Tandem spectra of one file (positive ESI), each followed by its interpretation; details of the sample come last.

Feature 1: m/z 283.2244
95.0857 100 C7H11+
109.1014 71 C8H13+
123.1168 70 C9H15+
265.1590 67
233.2267 61
121.1015 55 C9H13+
81.0701 54 C6H9+
163.1483 52 C12H19+
135.1170 48 C10H15+
149.1327 48 C11H17+
107.0856 47 C8H11+
83.0858 41 C6H11+
265.1943 37
137.1325 33 C10H17+
97.1013 33 C7H13+
111.1170 31 C8H15+
93.0699 31 C7H9+
265.1221 30
Result: Ion formula probably C17H31O3+. Estimated probability 0.64. Elutes at 10.7 min.

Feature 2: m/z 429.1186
429.1189 100 precursor
385.0924 82 C20H17O8+ loss of C2H4O
149.0236 64 C8H5O3+
193.0497 40 C10H9O4+
341.0663 39 C18H13O7+ loss of C4H8O2
359.0769 26 C18H15O8+ loss of C4H6O
175.0389 10 C10H7O3+
303.0836 10
156.1022 9
133.1016 6 C10H13+
93.0701 6 C7H9+
107.0856 6 C8H11+
99.0443 5 C5H7O2+
237.0765 5 C12H13O5+
130.1231 5
123.0806 5 C8H11O+
121.1013 4 C9H13+
95.0858 4 C7H11+
Result: Likely formula C22H20O9 ([M+H]+, ion C22H21O9+). Likely class: Carboxylic acids and derivatives. Estimated probability 0.81. Elutes at 9.8 min.
Ranked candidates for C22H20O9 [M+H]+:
  O=C1OCCOCCOC(=O)c2cccc(c2)C(=O)OCCOC(=O)c2cccc1c2, p=0.27
  O=C1OCCOCCOC(=O)c2ccc(cc2)C(=O)OCCOC(=O)c2ccc1cc2, p=0.27
  other, p=0.46

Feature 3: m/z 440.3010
199.1330 100 C11H19O3+
109.1013 12 C8H13+
213.1482 11 C12H21O3+
149.0963 11 C10H13O+
95.0857 9 C7H11+
149.0600 9 C9H9O2+
81.0701 8 C6H9+
89.0598 8
121.1013 7 C9H13+
133.1013 6 C10H13+
107.0859 6 C8H11+
135.1171 6 C10H15+
119.0856 5 C9H11+
185.1174 5 C10H17O3+
93.0701 5 C7H9+
156.1024 5 C8H14NO2+
227.1630 5
163.0753 5 C10H11O2+
Result: Ion formula probably C24H42NO6+. Estimated probability 0.90. Elutes at 10.8 min.

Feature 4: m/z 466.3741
201.1486 100 C11H21O3+
87.0442 92 C4H7O2+
89.0599 59
355.2485 49
85.1014 37 C6H13+
229.1790 24
109.1013 21 C8H13+
101.0596 10 C5H9O2+
127.1119 10 C8H15O+
243.2325 10 C15H31O2+
131.1068 10 C7H15O2+
103.0753 10 C5H11O2+
87.0808 9 C5H11O+
81.0701 8 C6H9+
133.1012 8 C10H13+
156.1024 7 C8H14NO2+
121.1012 7 C9H13+
93.0700 7 C7H9+
Result: Ion formula probably C24H52NO7+. Estimated probability 0.52. Elutes at 11.2 min.

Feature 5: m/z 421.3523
89.0598 100
85.1014 58 C6H13+
200.1363 35
199.1329 34 C11H19O3+
133.0860 24
179.1066 20 C11H15O2+
97.1012 12 C7H13+
111.1169 11 C8H15+
328.2576 10
83.0857 9 C6H11+
111.0443 9 C6H7O2+
87.0441 8 C4H7O2+
103.0754 8 C5H11O2+
131.1068 8 C7H15O2+
129.0547 7 C6H9O3+
147.0653 7 C6H11O4+
239.1490 7 C10H23O6+
184.1417 6
Result: Ion formula probably C23H49O6+. Another ion of the same compound would help confirm this. Estimated probability 0.63. Elutes at 11.2 min.

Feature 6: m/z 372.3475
372.3484 100 precursor
269.2671 26
354.3372 21 C22H44NO2+ loss of H2O
268.2637 8 C17H34NO+
95.0856 3 C7H11+
88.0758 3 C4H10NO+
109.1013 2 C8H13+
106.0863 2 C4H12NO2+
310.3108 2 C20H40NO+ loss of C2H6O2
81.0701 2 C6H9+
102.0916 2 C5H12NO+
98.9844 1
83.0858 1
123.1171 1
154.1228 1
107.0859 1
85.1007 1
97.1005 1
Result: The ion is C22H46NO3+. Estimated probability 0.93. Elutes at 9.6 min.

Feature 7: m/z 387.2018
173.0810 100 C8H13O4+
387.2022 52 precursor
98.0602 38
155.0704 35 C8H11O3+
331.1308 24
175.0157 22
111.0441 20 C6H7O2+
161.0923 19
83.0493 12 C5H7O+
129.0546 11 C6H9O3+
101.0597 10 C5H9O2+
241.1432 7 C13H21O4+
115.0868 6
259.1539 6 C13H23O5+
143.0813 4
275.0682 4
369.2783 4
179.1072 4
Result: Ion formula probably C19H31O8+. Estimated probability 0.57. Elutes at 9.6 min.

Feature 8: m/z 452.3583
87.0442 100 C4H7O2+
89.0598 44 C4H9O2+
85.1014 36 C6H13+
229.1804 19 C13H25O3+
101.0598 13 C5H9O2+
131.1066 9 C7H15O2+
229.2158 9 C14H29O2+
243.2323 8 C15H31O2+
87.0806 8 C5H11O+
133.0861 6 C6H13O3+
83.0857 5 C6H11+
103.0754 5 C5H11O2+
141.1639 4 C10H21+
103.0391 4
185.1902 4
287.2584 4
131.0706 3
95.0855 3
Result: Ion formula probably C23H50NO7+. Estimated probability 0.67. Elutes at 11.0 min.

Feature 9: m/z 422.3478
87.0442 100 C4H7O2+
85.1013 30 C6H13+
89.0598 28
163.0963 14 C7H15O4+
103.0390 12 C4H7O3+
195.1232 9 C8H19O5+
133.0860 8
103.0755 8 C5H11O2+
313.7982 8
159.1021 8 C8H15O3+
313.8300 7
257.2471 6 C16H33O2+
147.1014 5 C7H15O3+
81.0702 4 C6H9+
131.0700 4
97.1016 4
149.0965 4
117.0544 4
Result: Likely formula C22H44O6 ([M+NH4]+, ion C22H48NO6+). Estimated probability 0.84. Elutes at 11.3 min.
Ranked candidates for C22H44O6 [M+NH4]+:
  2-[2-[2-(2-dodecoxyethoxy)ethoxy]ethoxy]ethyl acetate, CCCCCCCCCCCCOCCOCCOCCOCCOC(C)=O, p=0.23
  methyl 3-[2-[2-(2-dodecoxyethoxy)ethoxy]ethoxy]propanoate, CCCCCCCCCCCCOCCOCCOCCOCCC(=O)OC, p=0.14
  other, p=0.63

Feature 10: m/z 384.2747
163.1120 100 C11H15O+
249.1488 77
193.0862 72 C11H13O3+
87.0442 43 C4H7O2+
156.1022 23 C8H14NO2+
311.1860 20 C17H27O5+ loss of C4H11N
149.0599 19 C9H9O2+
107.0494 14 C7H7O+
107.0855 11 C8H11+
95.0856 11 C7H11+
367.2323 11
89.0599 9
145.1225 9 C8H17O2+
121.1012 8 C9H13+
109.1015 8 C8H13+
81.0702 8 C6H9+
93.0703 8 C7H9+
149.0962 6 C10H13O+
Result: Ion formula probably C21H38NO5+. Estimated probability 0.81. Elutes at 10.5 min.

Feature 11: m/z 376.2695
227.1641 100 C13H23O3+
359.2612 83
173.1172 78 C9H17O3+
111.1169 62 C8H15+
161.0813 55 C7H13O4+
123.1167 53 C9H15+
143.0704 52 C7H11O3+
241.1801 50 C14H25O3+
95.0855 43 C7H11+
109.1012 41 C8H13+
111.0443 39 C6H7O2+
81.0700 37 C6H9+
341.2498 34
129.0547 29 C6H9O3+
107.0858 27 C8H11+
83.0857 26 C6H11+
115.0749 24 C6H11O2+
101.0598 23 C5H9O2+
Result: Ion formula probably C19H38NO6+. Estimated probability 0.80. Elutes at 10.7 min.

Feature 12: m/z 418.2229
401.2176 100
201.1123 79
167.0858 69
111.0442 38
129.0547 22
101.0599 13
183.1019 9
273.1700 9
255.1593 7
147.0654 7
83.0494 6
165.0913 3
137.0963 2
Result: By mass alone: 147.0654 C6H11O4+, 129.0547 C6H9O3+, 111.0442 C6H7O2+, 101.0599 C5H9O2+, 83.0494 C5H7O+. No confident formula. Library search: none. Elutes at 9.8 min.

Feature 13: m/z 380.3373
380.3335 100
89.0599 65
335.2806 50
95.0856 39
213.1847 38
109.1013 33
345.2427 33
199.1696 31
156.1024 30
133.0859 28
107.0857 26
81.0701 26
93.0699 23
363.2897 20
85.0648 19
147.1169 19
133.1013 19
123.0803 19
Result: Precursor loses C2H7N to 335.2806. By mass alone: 156.1024 C8H14NO2+, 147.1169 C11H15+, 133.1013 C10H13+, 133.0859 C6H13O3+, 123.0803 C8H11O+, 109.1013 C8H13+, 107.0857 C8H11+, 95.0856 C7H11+, 93.0699 C7H9+, 89.0599 C4H9O2+, 85.0648 C5H9O+, 81.0701 C6H9+. Possible markers: 133.0859 (polyethylene glycol unit), 89.0599 (polyethylene glycol unit). No confident formula. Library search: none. Elutes at 10.5 min.

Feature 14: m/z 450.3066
216.1419 100
217.1072 73 C10H17O5+
111.1170 27 C8H15+
173.0814 27 C8H13O4+
155.0706 24 C8H11O3+
111.0442 19 C6H7O2+
199.1332 15 C11H19O3+
156.1384 13 C9H18NO+
107.0855 12 C8H11+
199.1688 9 C12H23O2+
229.1427 8 C12H21O4+
109.1013 8 C8H13+
93.0699 7 C7H9+
99.0807 7 C6H11O+
129.0549 7 C6H9O3+
81.0702 7 C6H9+
109.0650 7 C7H9O+
187.0964 7 C9H15O4+
Result: Likely formula C22H40O8 ([M+NH4]+, ion C22H44NO8+). Estimated probability 0.94. Elutes at 10.1 min.

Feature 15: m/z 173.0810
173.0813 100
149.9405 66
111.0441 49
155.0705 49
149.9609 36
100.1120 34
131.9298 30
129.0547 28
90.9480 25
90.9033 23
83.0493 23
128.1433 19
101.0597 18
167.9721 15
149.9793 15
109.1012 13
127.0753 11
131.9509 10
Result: Ion formula probably C8H13O4+. May be an in-source fragment. Elutes at 14.5 min.

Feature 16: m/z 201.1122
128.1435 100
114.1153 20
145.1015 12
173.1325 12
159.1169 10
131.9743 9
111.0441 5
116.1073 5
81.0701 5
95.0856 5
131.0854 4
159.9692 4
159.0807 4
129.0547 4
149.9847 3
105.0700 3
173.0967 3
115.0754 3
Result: Ion formula probably C10H17O4+. May be an in-source fragment. Some main peaks are unassigned, so the spectrum may be mixed. Elutes at 10.3 min.

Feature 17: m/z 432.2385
167.0857 100 C13H11+
119.0857 53 C9H11+
149.0600 46 C9H9O2+
135.0805 17 C9H11O+
163.1120 16 C11H15O+
107.0858 13 C8H11+
235.1697 12 C15H23O2+
133.1014 11 C10H13+
249.1476 10
109.1014 9 C8H13+
87.0442 8 C4H7O2+
154.1231 8 C9H16NO+
93.0700 8 C7H9+
95.0859 8 C7H11+
81.0701 8 C6H9+
135.1171 7 C10H15+
151.1119 7 C10H15O+
123.1169 7 C9H15+
Result: Ion formula probably C24H34NO6+. The call may need more than this one scan. Estimated probability 0.56. Elutes at 10.4 min.

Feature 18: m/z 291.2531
89.0599 100
151.0968 30 C6H15O4+
85.1014 24 C6H13+
133.0861 19
273.2218 14
217.1049 14
189.0736 14
175.0580 12
203.0891 11
95.0857 8 C7H11+
109.1014 8 C8H13+
231.1201 7
121.1012 6 C9H13+
161.0424 6
131.0858 6
273.1859 5
107.0705 5 C4H11O3+
83.0857 5 C6H11+
Result: Ion formula probably C16H35O4+. This scan alone may not settle the call. Estimated probability 0.69. Elutes at 10.5 min.

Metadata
Source given for the study: environmental samples
MS platform: Q Exactive
Sample: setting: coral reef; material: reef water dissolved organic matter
Title: Moorea2021 Diel PearlJam Recharge
Tags: Coral reefs, DOM
